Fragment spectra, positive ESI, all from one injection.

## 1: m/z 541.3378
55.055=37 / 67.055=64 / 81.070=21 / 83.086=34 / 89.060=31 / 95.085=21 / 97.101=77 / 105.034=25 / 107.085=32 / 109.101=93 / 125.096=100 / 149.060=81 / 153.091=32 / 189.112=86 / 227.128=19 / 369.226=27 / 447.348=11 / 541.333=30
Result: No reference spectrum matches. Formula candidates: C29H49O9+ (100% of fragment height). If C29H49O9+: fragments: 369.226 C20H33O6+, 227.128 C12H19O4+, 189.112 C9H17O4+, 153.091 C9H13O2+, 149.060 C9H9O2+, 125.096 C8H13O+, 109.101 C8H13+, 107.085 C8H11+, 105.034 C7H5O+, 97.101 C7H13+, 95.085 C7H11+, 89.060 C4H9O2+, 83.086 C6H11+, 81.070 C6H9+, 67.055 C5H7+, 55.055 C4H7+. Elutes at 354 s.

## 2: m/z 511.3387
55.055=4 <C4H7+> / 57.070=4 <C4H9+> / 67.055=5 <C5H7+> / 69.070=7 <C5H9+> / 71.086=3 <C5H11+> / 81.070=12 <C6H9+> / 83.086=7 <C6H11+> / 93.070=4 <C7H9+> / 95.086=7 <C7H11+> / 97.101=7 <C7H13+> / 107.086=10 <C8H11+> / 109.101=5 <C8H13+> / 119.086=4 <C9H11+> / 123.117=5 <C9H15+> / 125.096=4 <C8H13O+> / 149.060=5 <C9H9O2+> / 261.249=3 / 511.342=100 <C30H48NaO5+ (precursor)>
Result: Ion formula probably C30H48NaO5+. This ion alone may not settle the call. Confidence 0.78. Elutes at 354 s.

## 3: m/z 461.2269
81.070=7 <C6H9+> / 95.086=7 <C7H11+> / 107.085=6 <C8H11+> / 109.101=6 <C8H13+> / 133.101=5 <C10H13+> / 145.101=6 <C11H13+> / 175.013=5 <C4H9NaO4P+> / 177.029=14 <C4H11NaO4P+> / 195.063=11 <C8H12NaO4+> / 259.034=12 <C8H13NaO6P+> / 331.090=9 / 333.107=5 <C12H23NaO7P+> / 359.159=5 <C15H29NaO6P+> / 387.154=5 <C16H29NaO7P+ loss of C4H10O> / 389.170=9 <C16H31NaO7P+ loss of C4H8O> / 405.165=12 <C16H31NaO8P+ loss of C4H8> / 415.320=7 / 461.228=100 <C20H39NaO8P+ (precursor)>
Result: Ion formula probably C20H39NaO8P+. This ion alone may not settle the call. Confidence 0.62. Elutes at 354 s.

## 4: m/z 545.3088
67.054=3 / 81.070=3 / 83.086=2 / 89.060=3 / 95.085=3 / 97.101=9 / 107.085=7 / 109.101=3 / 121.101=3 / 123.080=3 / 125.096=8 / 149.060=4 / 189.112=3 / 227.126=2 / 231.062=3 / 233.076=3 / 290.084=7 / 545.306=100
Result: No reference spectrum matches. Formula: undetermined. Low-mass fragments fit 109.101 C8H13+, 107.085 C8H11+, 97.101 C7H13+, 95.085 C7H11+, 89.060 C4H9O2+, 83.086 C6H11+, 81.070 C6H9+, 67.054 C5H7+. Elutes at 355 s.

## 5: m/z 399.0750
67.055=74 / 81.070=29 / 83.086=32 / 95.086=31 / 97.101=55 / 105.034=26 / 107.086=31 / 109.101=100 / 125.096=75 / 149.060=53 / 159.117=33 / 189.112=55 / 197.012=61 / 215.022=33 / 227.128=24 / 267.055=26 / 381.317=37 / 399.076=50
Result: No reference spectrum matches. Formula candidates: C17H19O9S+ (91% of fragment height). Low-mass fragments fit 159.117 C12H15+, 125.096 C8H13O+, 109.101 C8H13+, 107.086 C8H11+, 97.101 C7H13+, 95.086 C7H11+, 83.086 C6H11+, 81.070 C6H9+, 67.055 C5H7+. Elutes at 356 s.

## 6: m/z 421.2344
55.055=13 <C4H7+> / 57.070=5 <C4H9+> / 67.055=4 <C5H7+> / 71.086=6 <C5H11+> / 81.070=10 <C6H9+> / 83.086=5 <C6H11+> / 93.070=9 <C7H9+> / 95.086=10 <C7H11+> / 105.034=5 <C7H5O+> / 105.070=5 <C8H9+> / 107.086=11 <C8H11+> / 109.101=5 <C8H13+> / 121.102=8 <C9H13+> / 149.059=5 <C9H9O2+> / 152.995=13 <C3H6O5P+> / 162.979=20 <C4H4O5P+> / 180.990=100 <C4H6O6P+> / 237.054=4
Result: Ion formula probably C20H38O7P+. This ion alone may not settle the call. Confidence 0.66. Elutes at 356 s.

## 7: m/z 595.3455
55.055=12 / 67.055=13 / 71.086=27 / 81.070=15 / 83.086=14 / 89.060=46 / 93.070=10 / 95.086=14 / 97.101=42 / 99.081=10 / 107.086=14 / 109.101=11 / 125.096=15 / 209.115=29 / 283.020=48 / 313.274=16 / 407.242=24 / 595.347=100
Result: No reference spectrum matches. Formula: undetermined. Low-mass fragments fit 125.096 C8H13O+, 109.101 C8H13+, 107.086 C8H11+, 99.081 C6H11O+, 97.101 C7H13+, 95.086 C7H11+, 93.070 C7H9+, 89.060 C4H9O2+, 83.086 C6H11+, 81.070 C6H9+, 71.086 C5H11+, 67.055 C5H7+, 55.055 C4H7+. Elutes at 356 s.

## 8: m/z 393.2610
55.055=8 <C4H7+> / 57.070=7 <C4H9+> / 69.070=15 <C5H9+> / 71.086=7 <C5H11+> / 81.070=14 <C6H9+> / 83.086=20 <C6H11+> / 89.060=14 / 93.070=14 <C7H9+> / 95.049=7 <C6H7O+> / 95.085=15 <C7H11+> / 97.101=6 <C7H13+> / 107.085=8 <C8H11+> / 109.065=6 <C7H9O+> / 123.042=18 <C5H8NaO2+> / 123.117=6 <C9H15+> / 245.070=9 / 371.191=16 / 393.263=100 <C21H38NaO5+ (precursor)>
Result: Ion formula probably C21H38NaO5+. This ion alone may not settle the call. Confidence 0.60. Elutes at 357 s.

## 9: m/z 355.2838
67.055=46 <C5H7+> / 69.070=37 <C5H9+> / 81.070=66 <C6H9+> / 83.086=50 <C6H11+> / 93.070=28 <C7H9+> / 95.086=75 <C7H11+> / 97.101=33 <C7H13+> / 107.086=27 <C8H11+> / 109.101=53 <C8H13+> / 121.101=47 <C9H13+> / 128.143=100 / 135.116=39 <C10H15+> / 142.159=27 / 149.060=30 <C9H9O2+> / 245.228=35 <C18H29+> / 263.237=49 <C18H31O+ loss of C3H8O3> / 296.258=50 / 337.205=65
Result: The ion is C21H39O4+. Confidence 1.00. Elutes at 357 s.

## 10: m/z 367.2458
57.070=4 <C4H9+> / 67.055=10 <C5H7+> / 69.070=6 <C5H9+> / 71.086=5 <C5H11+> / 73.029=5 <C3H5O2+> / 81.070=6 <C6H9+> / 89.060=5 / 91.054=4 <C7H7+> / 93.070=10 <C7H9+> / 95.086=12 <C7H11+> / 97.101=5 <C7H13+> / 99.044=5 <C5H7O2+> / 107.086=5 <C8H11+> / 109.101=5 <C8H13+> / 147.117=4 <C11H15+> / 180.990=4 / 275.202=4 <C18H27O2+ loss of CH9NaO3> / 367.246=100 <C19H36NaO5+ (precursor)>
Result: Ion formula probably C19H36NaO5+. This ion alone may not settle the call. Confidence 0.54. Elutes at 357 s.

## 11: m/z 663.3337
73.029=5 <C3H5O2+> / 83.049=5 <C5H7O+> / 83.086=10 <C6H11+> / 87.044=5 <C4H7O2+> / 89.060=18 <C4H9O2+> / 97.101=15 <C7H13+> / 107.085=12 <C8H11+> / 125.096=21 <C8H13O+> / 133.086=12 <C6H13O3+> / 135.117=10 <C10H15+> / 163.111=6 <C11H15O+> / 211.095=19 / 227.128=23 <C12H19O4+> / 249.110=100 <C12H18NaO4+> / 437.215=12 <C21H34NaO8+> / 475.232=25 / 475.290=5 / 663.333=60 <C33H52NaO12+ (precursor)>
Result: Likely formula C33H52O12 ([M+Na]+, ion C33H52NaO12+). This ion alone may not settle the call. Confidence 0.78. Elutes at 358 s.

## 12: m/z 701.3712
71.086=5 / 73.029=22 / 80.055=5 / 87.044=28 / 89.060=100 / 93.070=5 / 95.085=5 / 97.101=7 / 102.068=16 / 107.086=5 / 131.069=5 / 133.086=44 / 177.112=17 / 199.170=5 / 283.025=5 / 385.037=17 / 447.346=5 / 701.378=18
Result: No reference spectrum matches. Formula candidates: C33H58NaO14+ (87% of fragment height); C30H57N2O16+ (90% of fragment height). Low-mass fragments fit 133.086 C6H13O3+, 107.086 C8H11+, 97.101 C7H13+, 95.085 C7H11+, 89.060 C4H9O2+, 87.044 C4H7O2+, 73.029 C3H5O2+, 71.086 C5H11+. Elutes at 359 s.

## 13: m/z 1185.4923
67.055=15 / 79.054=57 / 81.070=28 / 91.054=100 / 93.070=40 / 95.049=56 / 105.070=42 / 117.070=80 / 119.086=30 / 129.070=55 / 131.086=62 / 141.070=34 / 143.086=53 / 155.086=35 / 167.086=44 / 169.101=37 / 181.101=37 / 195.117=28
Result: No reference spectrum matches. Formula: undetermined. Low-mass fragments fit 169.101 C13H13+, 155.086 C12H11+, 143.086 C11H11+, 141.070 C11H9+, 131.086 C10H11+, 129.070 C10H9+, 119.086 C9H11+, 117.070 C9H9+, 105.070 C8H9+, 95.049 C6H7O+, 93.070 C7H9+, 91.054 C7H7+, 81.070 C6H9+, 79.054 C6H7+, 67.055 C5H7+. Elutes at 359 s.

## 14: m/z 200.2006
55.055=1 <C4H7+> / 57.070=11 <C4H9+> / 69.070=3 <C5H9+> / 71.086=5 <C5H11+> / 74.060=5 <C3H8NO+> / 74.097=5 <C4H12N+> / 81.070=1 <C6H9+> / 83.086=2 <C6H11+> / 85.101=1 <C6H13+> / 88.076=18 <C4H10NO+> / 95.086=3 <C7H11+> / 97.101=1 <C7H13+> / 100.076=2 <C5H10NO+> / 102.091=10 <C5H12NO+ loss of C7H14> / 116.107=4 <C6H14NO+ loss of C6H12> / 159.117=1 / 187.118=1 / 200.201=100 <C12H26NO+ (precursor)>
Result: Likely Dodecanamide, CCCCCCCCCCCC(N)=O or a close isomer (C12H25NO, [M+H]+). Confidence 0.74. Elutes at 360 s.
Possible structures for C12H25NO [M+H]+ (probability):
Dodecanamide, CCCCCCCCCCCC(N)=O (74%)
not listed (26%)

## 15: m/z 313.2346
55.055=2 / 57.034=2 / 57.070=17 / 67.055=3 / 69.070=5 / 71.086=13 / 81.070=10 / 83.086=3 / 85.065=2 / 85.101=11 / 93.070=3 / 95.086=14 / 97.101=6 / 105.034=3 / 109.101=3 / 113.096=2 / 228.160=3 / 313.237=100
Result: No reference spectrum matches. Formula: undetermined. Low-mass fragments fit 113.096 C7H13O+, 109.101 C8H13+, 97.101 C7H13+, 95.086 C7H11+, 93.070 C7H9+, 85.101 C6H13+, 85.065 C5H9O+, 83.086 C6H11+, 81.070 C6H9+, 71.086 C5H11+, 69.070 C5H9+, 67.055 C5H7+, 57.070 C4H9+, 57.034 C3H5O+, 55.055 C4H7+. Elutes at 362 s.

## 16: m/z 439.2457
55.055=7 <C4H7+> / 57.070=2 / 134.984=2 / 152.995=18 <C3H6O5P+> / 162.979=17 <C4H4O5P+> / 180.990=100 <C4H6O6P+> / 181.993=2 / 199.000=5 <C4H8O7P+> / 235.037=12 <C8H12O6P+> / 237.052=10 <C8H14O6P+> / 255.063=3 / 291.099=2 / 309.111=2 / 311.124=4 <C12H24O7P+>
Result: Likely formula C20H39O8P ([M+H]+, ion C20H40O8P+). Confidence 0.79. Elutes at 364 s.
Possible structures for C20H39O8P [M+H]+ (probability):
CCCCOC(=O)C(CC(=O)OCCCCO)P(=O)(OCCCC)OCCCC (in silico) (12%)
CCCCOC(=O)C(CC(=O)OCC(O)CC)P(=O)(OCCCC)OCCCC (in silico) (3%)
not listed (85%)

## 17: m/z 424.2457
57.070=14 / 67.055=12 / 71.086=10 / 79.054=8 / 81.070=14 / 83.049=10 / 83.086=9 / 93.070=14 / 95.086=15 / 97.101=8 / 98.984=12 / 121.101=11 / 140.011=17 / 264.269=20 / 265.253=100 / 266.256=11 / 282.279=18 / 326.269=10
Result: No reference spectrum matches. Formula candidates: C19H39NO7P+ (96% of fragment height). If right, neutral C19H38NO7P, [M+H]+. If C19H39NO7P+: assigned ions: 326.269 C19H36NO3+, 282.279 C18H36NO+, 265.253 C18H33O+, 264.269 C18H34N+, 140.011 C2H7NO4P+, 121.101 C9H13+, 98.984 H4O4P+, 97.101 C7H13+, 95.086 C7H11+, 93.070 C7H9+, 83.086 C6H11+, 83.049 C5H7O+, 81.070 C6H9+, 79.054 C6H7+, 71.086 C5H11+, 67.055 C5H7+, 57.070 C4H9+. Neutral losses: H3PO4 to 326.269. Elutes at 364 s.

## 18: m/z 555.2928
57.070=17 <C4H9+> / 67.055=5 <C5H7+> / 69.070=5 <C5H9+> / 71.086=15 <C5H11+> / 81.070=10 <C6H9+> / 83.086=8 <C6H11+> / 85.101=10 <C6H13+> / 95.086=17 <C7H11+> / 97.101=5 <C7H13+> / 98.984=27 <H4O4P+> / 109.028=4 <C6H5O2+> / 109.101=9 <C8H13+> / 123.117=4 <C9H15+> / 155.011=100 <C3H8O5P+> / 239.237=6 <C16H31O+> / 313.273=59 <C19H37O3+> / 314.278=6 / 317.063=4 <C9H18O10P+>
Result: Likely the lipid LPI 16:0 (C25H49O12P, [M+H-H2O]+). Confidence 0.83. Elutes at 365 s.

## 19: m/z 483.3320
67.055=15 <C5H7+> / 81.070=23 <C6H9+> / 83.086=23 <C6H11+> / 95.086=36 <C7H11+> / 97.101=40 <C7H13+> / 107.085=25 <C8H11+> / 109.101=15 <C8H13+> / 121.101=14 <C9H13+> / 123.081=100 <C8H11O+> / 125.096=46 <C8H13O+> / 135.081=14 <C9H11O+> / 189.112=24 <C9H17O4+> / 307.226=15 <C19H31O3+> / 401.306=27 <C26H41O3+ loss of CH6O4> / 419.316=19 <C26H43O4+ loss of CH2O2 + H2O> / 429.300=42 <C27H41O4+ loss of 3 H2O> / 447.309=65 <C27H43O5+ loss of 2 H2O> / 465.322=81 <C27H45O6+ loss of H2O>
Result: The ion is C27H47O7+. A better scan would help confirm this. Confidence 0.94. Elutes at 365 s.

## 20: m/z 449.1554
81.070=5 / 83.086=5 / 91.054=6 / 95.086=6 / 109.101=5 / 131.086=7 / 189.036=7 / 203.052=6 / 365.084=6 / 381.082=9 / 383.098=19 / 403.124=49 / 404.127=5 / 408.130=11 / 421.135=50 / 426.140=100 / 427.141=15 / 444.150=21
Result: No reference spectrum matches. Formula: undetermined. Low-mass fragments fit 131.086 C10H11+, 95.086 C7H11+, 91.054 C7H7+, 83.086 C6H11+, 81.070 C6H9+. Elutes at 366 s.

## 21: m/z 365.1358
57.070=2 <C4H9+> / 81.070=2 <C6H9+> / 83.086=1 <C6H11+> / 93.070=2 <C7H9+> / 95.085=1 <C7H11+> / 99.080=2 <C6H11O+> / 105.033=8 <C7H5O+> / 107.086=2 <C8H11+> / 109.101=1 <C8H13+> / 125.097=2 <C8H13O+> / 145.101=2 <C11H13+> / 148.847=1 / 149.060=7 <C9H9O2+> / 163.075=10 <C10H11O2+> / 215.972=1 / 231.138=2 <C15H19O2+> / 245.070=1 / 365.137=100 <C20H22NaO5+ (precursor)>
Result: Tentatively Di(propylene glycol) dibenzoate, CC(COCC(C)OC(=O)c1ccccc1)OC(=O)c1ccccc1 (C20H22O5, [M+Na]+). Confidence 0.50. Elutes at 368 s.
Possible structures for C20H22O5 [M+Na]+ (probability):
Di(propylene glycol) dibenzoate, CC(COCC(C)OC(=O)c1ccccc1)OC(=O)c1ccccc1 (50%)
3-(3-benzoyloxypropoxy)propyl benzoate, O=C(OCCCOCCCOC(=O)c1ccccc1)c1ccccc1 (7%)
not listed (43%)

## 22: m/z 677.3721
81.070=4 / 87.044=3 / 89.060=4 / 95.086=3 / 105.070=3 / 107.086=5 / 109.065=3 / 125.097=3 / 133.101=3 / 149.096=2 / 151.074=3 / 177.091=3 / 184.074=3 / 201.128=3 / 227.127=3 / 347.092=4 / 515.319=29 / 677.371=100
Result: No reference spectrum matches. Formula candidates: C31H58NaO14+ (96% of fragment height). Neutral losses: C6H10O5 to 515.319. Low-mass fragments fit 133.101 C10H13+, 125.097 C8H13O+, 109.065 C7H9O+, 107.086 C8H11+, 105.070 C8H9+, 95.086 C7H11+, 89.060 C4H9O2+, 87.044 C4H7O2+, 81.070 C6H9+. Elutes at 368 s.

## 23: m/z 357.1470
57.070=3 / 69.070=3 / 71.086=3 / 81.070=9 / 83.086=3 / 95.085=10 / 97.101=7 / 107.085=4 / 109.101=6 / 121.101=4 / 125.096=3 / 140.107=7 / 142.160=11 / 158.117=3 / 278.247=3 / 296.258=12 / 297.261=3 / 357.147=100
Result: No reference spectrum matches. Formula: undetermined. Low-mass fragments fit 158.117 C8H16NO2+, 142.160 C9H20N+, 140.107 C8H14NO+, 125.096 C8H13O+, 121.101 C9H13+, 109.101 C8H13+, 107.085 C8H11+, 97.101 C7H13+, 95.085 C7H11+, 83.086 C6H11+, 81.070 C6H9+, 71.086 C5H11+, 69.070 C5H9+, 57.070 C4H9+. Elutes at 369 s.

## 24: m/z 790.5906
57.034=8 <C3H5O+> / 59.050=100 <C3H7O+> / 89.060=4 <C4H9O2+ (piece *COC(C)CO)> / 115.075=4 <C6H11O2+> / 117.091=32 <C6H13O2+> / 175.133=13 <C9H19O3+> / 233.174=3 / 447.346=4
Result: [M+NH4]+ of C39H80O14, probably CC(O)COC(C)COC(C)COC(C)COC(C)COC(C)COC(C)COC(C)COC(C)COC(C)COC(C)COC(C)COC(C)CO. Class: Organooxygen compounds. Confidence 0.77. Elutes at 369 s.
Possible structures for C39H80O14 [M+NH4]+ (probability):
CC(O)COC(C)COC(C)COC(C)COC(C)COC(C)COC(C)COC(C)COC(C)COC(C)COC(C)COC(C)COC(C)CO (77%)
not listed (23%)

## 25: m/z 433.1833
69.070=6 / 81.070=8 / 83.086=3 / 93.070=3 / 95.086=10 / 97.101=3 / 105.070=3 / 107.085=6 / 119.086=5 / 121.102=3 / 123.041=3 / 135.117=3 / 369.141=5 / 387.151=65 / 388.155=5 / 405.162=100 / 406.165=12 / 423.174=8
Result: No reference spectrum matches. Formula: undetermined. Low-mass fragments fit 119.086 C9H11+, 107.085 C8H11+, 95.086 C7H11+, 81.070 C6H9+, 69.070 C5H9+. Elutes at 370 s.

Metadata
MS platform: Q Exactive
Study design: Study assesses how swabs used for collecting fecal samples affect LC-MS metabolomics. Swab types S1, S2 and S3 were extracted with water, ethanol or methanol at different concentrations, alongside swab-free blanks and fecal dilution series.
Run type: blank
Method: C18 RP-UHPLC Q Exactive positive
Project: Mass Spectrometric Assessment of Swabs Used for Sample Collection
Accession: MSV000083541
